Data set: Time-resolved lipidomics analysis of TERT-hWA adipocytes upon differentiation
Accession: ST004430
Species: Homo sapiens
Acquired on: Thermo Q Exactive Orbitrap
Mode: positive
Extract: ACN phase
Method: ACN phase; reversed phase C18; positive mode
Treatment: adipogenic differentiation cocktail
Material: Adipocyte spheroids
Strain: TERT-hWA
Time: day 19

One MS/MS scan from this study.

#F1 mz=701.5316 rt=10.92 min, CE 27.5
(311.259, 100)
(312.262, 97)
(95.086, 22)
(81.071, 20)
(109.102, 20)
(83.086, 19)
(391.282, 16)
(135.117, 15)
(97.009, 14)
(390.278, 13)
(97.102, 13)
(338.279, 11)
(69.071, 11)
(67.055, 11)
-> Likely the lipid PE O-34:3 (C39H74NO7P, [M+H]+). The selected precursor is its M+1 isotope peak. The spectrum may be mixed.
